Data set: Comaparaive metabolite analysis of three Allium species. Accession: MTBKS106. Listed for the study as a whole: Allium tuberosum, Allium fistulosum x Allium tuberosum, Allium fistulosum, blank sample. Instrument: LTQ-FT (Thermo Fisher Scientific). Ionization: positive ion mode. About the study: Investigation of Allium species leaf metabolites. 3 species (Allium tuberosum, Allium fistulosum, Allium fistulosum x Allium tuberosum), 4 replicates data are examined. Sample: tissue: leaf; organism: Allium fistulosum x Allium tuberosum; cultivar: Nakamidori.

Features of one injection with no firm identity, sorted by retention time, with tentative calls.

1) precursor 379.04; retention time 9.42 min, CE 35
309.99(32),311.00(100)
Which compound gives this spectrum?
Likely inorganic or metal-containing ion. This scan alone may not settle the call.

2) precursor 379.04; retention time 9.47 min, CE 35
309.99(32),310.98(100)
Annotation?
Likely inorganic or metal-containing ion. This scan alone may not settle the call.

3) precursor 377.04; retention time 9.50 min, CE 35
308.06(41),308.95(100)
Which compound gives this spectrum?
Likely inorganic or metal-containing ion. This scan alone may not settle the call.

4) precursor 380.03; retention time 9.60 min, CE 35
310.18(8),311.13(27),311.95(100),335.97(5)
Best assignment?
Likely inorganic or metal-containing ion. This scan alone may not settle the call.

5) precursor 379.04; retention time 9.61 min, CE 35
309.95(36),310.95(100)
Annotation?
Likely inorganic or metal-containing ion. This scan alone may not settle the call.

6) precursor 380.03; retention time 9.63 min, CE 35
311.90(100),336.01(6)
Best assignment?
Likely inorganic or metal-containing ion. This scan alone may not settle the call.

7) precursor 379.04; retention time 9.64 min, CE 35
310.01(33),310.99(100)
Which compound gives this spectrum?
Likely inorganic or metal-containing ion. This scan alone may not settle the call.

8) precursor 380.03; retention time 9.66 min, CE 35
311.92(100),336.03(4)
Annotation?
Likely inorganic or metal-containing ion. This scan alone may not settle the call.

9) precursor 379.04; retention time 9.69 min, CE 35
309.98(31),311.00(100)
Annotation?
Likely inorganic or metal-containing ion. This scan alone may not settle the call.

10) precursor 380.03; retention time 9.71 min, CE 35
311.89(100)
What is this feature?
Likely inorganic or metal-containing ion. This scan alone may not settle the call.

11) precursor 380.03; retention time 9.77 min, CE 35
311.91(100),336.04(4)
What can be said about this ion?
Likely inorganic or metal-containing ion. This scan alone may not settle the call.

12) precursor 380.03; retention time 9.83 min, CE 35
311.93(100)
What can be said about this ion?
Likely inorganic or metal-containing ion. This scan alone may not settle the call.

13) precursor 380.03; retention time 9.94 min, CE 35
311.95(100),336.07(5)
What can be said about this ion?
Likely inorganic or metal-containing ion. This scan alone may not settle the call.

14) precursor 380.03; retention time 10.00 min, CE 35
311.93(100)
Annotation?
Likely inorganic or metal-containing ion. This scan alone may not settle the call.

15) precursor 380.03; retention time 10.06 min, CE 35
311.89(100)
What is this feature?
Likely inorganic or metal-containing ion. This scan alone may not settle the call.

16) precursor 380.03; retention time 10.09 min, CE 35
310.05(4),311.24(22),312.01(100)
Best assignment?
Likely inorganic or metal-containing ion. This scan alone may not settle the call.

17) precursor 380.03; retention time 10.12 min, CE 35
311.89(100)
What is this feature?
Likely inorganic or metal-containing ion. This scan alone may not settle the call.

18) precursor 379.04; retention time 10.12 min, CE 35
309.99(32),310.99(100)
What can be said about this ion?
Likely inorganic or metal-containing ion. This scan alone may not settle the call.

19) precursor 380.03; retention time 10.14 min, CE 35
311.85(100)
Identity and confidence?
Likely inorganic or metal-containing ion. This scan alone may not settle the call.

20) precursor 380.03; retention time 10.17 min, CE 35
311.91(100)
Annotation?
Likely inorganic or metal-containing ion. This scan alone may not settle the call.

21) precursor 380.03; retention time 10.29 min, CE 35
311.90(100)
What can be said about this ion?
Likely inorganic or metal-containing ion. This scan alone may not settle the call.

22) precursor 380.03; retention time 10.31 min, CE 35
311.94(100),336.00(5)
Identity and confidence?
Likely inorganic or metal-containing ion. This scan alone may not settle the call.
